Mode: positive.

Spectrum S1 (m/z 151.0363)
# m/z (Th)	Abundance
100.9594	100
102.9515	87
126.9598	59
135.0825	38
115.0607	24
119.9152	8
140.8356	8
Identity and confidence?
Reads as inorganic or metal-containing ion. This scan alone may not settle the call. Eluted at 2404 s.

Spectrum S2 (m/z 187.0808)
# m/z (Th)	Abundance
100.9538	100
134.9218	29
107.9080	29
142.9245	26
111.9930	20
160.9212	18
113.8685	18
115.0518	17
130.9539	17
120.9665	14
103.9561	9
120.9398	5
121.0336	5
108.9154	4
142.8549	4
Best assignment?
Reads as inorganic or metal-containing ion. This scan alone may not settle the call. Eluted at 2435 s.

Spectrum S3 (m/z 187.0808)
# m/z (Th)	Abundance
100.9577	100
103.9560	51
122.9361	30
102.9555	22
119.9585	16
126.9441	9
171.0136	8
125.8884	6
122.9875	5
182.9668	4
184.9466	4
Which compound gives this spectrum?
Reads as inorganic or metal-containing ion. Eluted at 2438 s.

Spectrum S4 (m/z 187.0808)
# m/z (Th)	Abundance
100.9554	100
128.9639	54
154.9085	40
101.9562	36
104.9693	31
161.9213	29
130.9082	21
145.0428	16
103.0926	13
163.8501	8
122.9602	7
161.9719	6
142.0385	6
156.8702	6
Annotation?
Reads as inorganic or metal-containing ion. This scan alone may not settle the call. Eluted at 2444 s.

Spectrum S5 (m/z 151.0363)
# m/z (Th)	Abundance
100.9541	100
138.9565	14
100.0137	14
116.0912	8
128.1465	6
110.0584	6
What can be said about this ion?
Reads as inorganic or metal-containing ion. This scan alone may not settle the call. Eluted at 2458 s.

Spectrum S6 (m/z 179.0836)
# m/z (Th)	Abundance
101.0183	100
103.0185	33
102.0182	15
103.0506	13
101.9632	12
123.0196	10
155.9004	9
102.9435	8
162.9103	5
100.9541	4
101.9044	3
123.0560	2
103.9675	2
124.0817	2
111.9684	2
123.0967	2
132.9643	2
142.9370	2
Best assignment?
Not annotated. Eluted at 2467 s.

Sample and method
Acquired on: 6530 QTOF/MS
Run type: blank
Dataset: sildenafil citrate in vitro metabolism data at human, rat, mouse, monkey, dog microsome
Tags: sildenafil, liver microsome, metabolite, metabolism
Accession: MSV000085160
